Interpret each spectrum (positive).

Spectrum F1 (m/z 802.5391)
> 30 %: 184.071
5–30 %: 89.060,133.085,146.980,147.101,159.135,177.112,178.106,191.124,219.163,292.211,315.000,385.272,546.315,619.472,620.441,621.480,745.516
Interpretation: Best ion formula, uncertain: C46H77NO8P+. This scan alone may not settle the call. Observed at 8.7 min.

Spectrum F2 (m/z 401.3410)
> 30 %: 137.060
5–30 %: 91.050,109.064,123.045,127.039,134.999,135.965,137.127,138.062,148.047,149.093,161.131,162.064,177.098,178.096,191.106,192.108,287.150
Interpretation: The ion is C27H45O2+. Class: Prenol lipids. This scan alone may not settle the call. Observed at 8.7 min.
Chance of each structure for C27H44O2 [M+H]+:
- CC(=CCCC1(C)CCc2cc(O)cc(C)c2O1)CCCC(C)CCCC(C)C, p=0.28
- other, p=0.72

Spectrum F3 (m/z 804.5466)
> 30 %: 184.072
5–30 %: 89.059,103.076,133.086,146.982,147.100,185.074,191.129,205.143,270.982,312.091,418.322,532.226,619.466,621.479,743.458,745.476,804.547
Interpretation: Peaks explained: 191.129 C9H19O4+, 103.076 C5H11O2+. Best ion formula, uncertain: C46H79NO8P+. Class: Glycerophospholipids. Observed at 8.7 min.

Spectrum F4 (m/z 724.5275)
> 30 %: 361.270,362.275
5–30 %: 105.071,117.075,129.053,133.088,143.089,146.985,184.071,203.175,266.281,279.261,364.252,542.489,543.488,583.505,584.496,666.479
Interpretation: Best ion formula, uncertain: C41H75NO7P+. Much of the strong signal is not assigned to this ion. Observed at 8.8 min.

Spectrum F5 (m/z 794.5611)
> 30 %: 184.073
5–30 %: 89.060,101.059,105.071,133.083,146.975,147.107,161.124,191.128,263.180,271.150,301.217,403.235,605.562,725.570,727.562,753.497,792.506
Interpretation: Best ion formula, uncertain: C45H81NO8P+. Observed at 8.8 min.

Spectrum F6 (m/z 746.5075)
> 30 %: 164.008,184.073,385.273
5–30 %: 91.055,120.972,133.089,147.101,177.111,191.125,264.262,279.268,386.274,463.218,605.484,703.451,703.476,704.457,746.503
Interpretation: Fragment formulas: 703.476 C41H68O7P+, 279.268 C19H35O+, 184.073 C5H15NO4P+, 91.055 C7H7+. Best ion formula, uncertain: C43H73NO7P+. Class: Glycerophospholipids. Observed at 8.8 min.

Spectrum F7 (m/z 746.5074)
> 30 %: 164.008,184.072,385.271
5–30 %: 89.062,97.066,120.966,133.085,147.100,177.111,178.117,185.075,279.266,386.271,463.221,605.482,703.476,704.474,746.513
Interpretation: Best ion formula, uncertain: C43H73NO7P+. Class: Glycerophospholipids. Observed at 8.9 min.

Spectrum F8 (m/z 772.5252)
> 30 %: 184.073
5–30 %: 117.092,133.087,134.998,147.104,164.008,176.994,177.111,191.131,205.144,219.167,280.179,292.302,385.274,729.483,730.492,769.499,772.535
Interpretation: Best ion formula, uncertain: C45H75NO7P+. Observed at 9.0 min.

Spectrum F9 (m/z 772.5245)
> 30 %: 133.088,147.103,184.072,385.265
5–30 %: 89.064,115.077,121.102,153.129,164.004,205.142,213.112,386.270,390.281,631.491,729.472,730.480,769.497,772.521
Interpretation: Precursor loses C3H6 to 730.480. Best ion formula, uncertain: C45H75NO7P+. This scan alone may not settle the call. Observed at 9.1 min.

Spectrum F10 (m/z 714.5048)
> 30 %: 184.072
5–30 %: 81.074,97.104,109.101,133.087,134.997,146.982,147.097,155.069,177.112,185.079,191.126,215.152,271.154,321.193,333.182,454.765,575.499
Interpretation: Main product ions: 333.182 C16H30O5P+, 271.154 C14H23O5+, 155.069 C8H11O3+, 109.101 C8H13+. Best ion formula, uncertain: C39H73NO8P+. Observed at 9.1 min.

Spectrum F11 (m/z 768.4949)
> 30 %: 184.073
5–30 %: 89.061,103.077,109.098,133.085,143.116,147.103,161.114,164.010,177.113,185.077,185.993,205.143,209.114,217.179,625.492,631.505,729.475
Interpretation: Low-mass fragments fit 103.077 C5H11O2+, 89.061 C4H9O2+. Formula: undetermined. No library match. Observed at 9.3 min.

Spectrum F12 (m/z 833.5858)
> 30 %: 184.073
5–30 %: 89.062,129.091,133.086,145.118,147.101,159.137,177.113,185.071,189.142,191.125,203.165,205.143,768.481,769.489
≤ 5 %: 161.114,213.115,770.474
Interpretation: Tentatively the lipid PC 40:7 (C48H82NO8P, [M+H]+). What was isolated is the M+1 isotope of that ion. Observed at 9.4 min.

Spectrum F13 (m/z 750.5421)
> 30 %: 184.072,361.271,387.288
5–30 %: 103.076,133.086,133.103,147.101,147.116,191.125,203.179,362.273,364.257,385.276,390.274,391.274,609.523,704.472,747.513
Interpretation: Peaks explained: 387.288 C25H39O3+, 203.179 C15H23+, 103.076 C5H11O2+. Best ion formula, uncertain: C43H77NO7P+. Observed at 9.5 min.

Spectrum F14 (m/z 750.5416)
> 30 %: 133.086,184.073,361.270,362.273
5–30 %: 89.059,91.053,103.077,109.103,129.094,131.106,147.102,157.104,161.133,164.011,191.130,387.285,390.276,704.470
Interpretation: Fragments: 390.276 C20H41NO4P+, 184.073 C5H15NO4P+, 161.133 C12H17+, 147.102 C7H15O3+, 131.106 C7H15O2+, 109.103 C8H13+. Best ion formula, uncertain: C43H77NO7P+. Class: Glycerophospholipids. Observed at 9.5 min.

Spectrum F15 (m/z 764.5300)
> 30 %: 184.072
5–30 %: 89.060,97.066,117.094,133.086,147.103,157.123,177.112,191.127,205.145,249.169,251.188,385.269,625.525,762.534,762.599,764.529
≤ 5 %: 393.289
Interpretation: Low-mass fragments fit 147.103 C7H15O3+, 97.066 C6H9O+, 89.060 C4H9O2+. Formula: undetermined. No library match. Observed at 9.6 min.

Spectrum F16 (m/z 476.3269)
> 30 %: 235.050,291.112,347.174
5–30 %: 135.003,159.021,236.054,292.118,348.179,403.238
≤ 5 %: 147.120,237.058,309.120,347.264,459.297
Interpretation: The ion is C28H47NO3P+. This scan alone may not settle the call. Observed at 9.7 min.

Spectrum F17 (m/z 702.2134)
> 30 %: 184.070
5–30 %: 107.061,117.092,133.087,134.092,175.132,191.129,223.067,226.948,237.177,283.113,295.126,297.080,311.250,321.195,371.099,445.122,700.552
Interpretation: Likely siloxane background ion. This scan alone may not settle the call. Observed at 9.9 min.

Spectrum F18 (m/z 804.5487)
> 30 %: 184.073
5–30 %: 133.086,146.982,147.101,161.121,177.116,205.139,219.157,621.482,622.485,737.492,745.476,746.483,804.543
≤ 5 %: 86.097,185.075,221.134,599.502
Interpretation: Probably PC 38:7, C46H78NO8P, as [M+H]+. Observed at 9.9 min.

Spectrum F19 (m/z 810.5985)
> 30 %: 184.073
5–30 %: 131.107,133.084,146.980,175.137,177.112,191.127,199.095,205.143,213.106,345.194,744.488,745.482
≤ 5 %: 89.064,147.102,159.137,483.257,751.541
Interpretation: Fragments: 205.143 C10H21O4+, 191.127 C9H19O4+, 184.073 C5H15NO4P+. Probably PC 38:4, C46H84NO8P, as [M+H]+. Observed at 9.9 min.

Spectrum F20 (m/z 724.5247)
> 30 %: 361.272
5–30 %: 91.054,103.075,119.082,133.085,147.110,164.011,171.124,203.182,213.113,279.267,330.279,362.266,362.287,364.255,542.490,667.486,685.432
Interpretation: Fragment formulas: 361.272 C23H37O3+, 330.279 C22H36NO+, 279.267 C19H35O+. Tentatively the lipid PE O-36:5 (C41H74NO7P, [M+H]+). Observed at 10.0 min.

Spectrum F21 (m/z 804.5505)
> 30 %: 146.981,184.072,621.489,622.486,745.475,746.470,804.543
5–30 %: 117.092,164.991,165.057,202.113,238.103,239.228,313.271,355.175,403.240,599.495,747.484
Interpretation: Low-mass fragments fit 117.092 C6H13O2+. Formula: undetermined. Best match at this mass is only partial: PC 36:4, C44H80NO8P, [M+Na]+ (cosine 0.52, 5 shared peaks). Observed at 10.4 min.

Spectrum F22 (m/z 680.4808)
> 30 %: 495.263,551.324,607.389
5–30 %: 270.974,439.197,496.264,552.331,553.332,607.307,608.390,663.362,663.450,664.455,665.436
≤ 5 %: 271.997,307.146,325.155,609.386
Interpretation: Assigned ions: 664.455 C41H63NO4P+, 663.450 C42H64O4P+, 607.389 C38H56O4P+, 495.263 C30H40O4P+. Best ion formula, uncertain: C42H67NO4P+. Class: Organic phosphoric acids and derivatives. Observed at 12.0 min.

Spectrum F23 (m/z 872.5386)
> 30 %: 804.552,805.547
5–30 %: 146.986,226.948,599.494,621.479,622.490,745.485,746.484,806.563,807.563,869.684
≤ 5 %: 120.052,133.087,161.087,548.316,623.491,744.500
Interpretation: Best ion formula, uncertain: C47H80NNaO10P+. Another ion of the same compound would help confirm this. Observed at 13.1 min.

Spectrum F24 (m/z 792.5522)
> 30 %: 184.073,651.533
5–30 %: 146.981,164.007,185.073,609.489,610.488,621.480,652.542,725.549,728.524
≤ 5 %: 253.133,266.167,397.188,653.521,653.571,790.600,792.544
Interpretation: Best ion formula, uncertain: C45H79NO8P+. Class: Glycerophospholipids. Observed at 13.1 min.

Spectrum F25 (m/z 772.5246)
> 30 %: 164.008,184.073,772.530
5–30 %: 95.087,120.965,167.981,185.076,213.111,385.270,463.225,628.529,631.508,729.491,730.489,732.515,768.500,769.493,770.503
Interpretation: Precursor loses C2H8NO4P to 631.508. Best ion formula, uncertain: C45H75NO7P+. Observed at 13.1 min.

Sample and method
Species: Mus musculus
MS platform: maXis 4G
This injection: extract: methanol-water (7:3); material: feces; treatment: glycocholic acid gavage
Data set: Bile acids gavage experiment
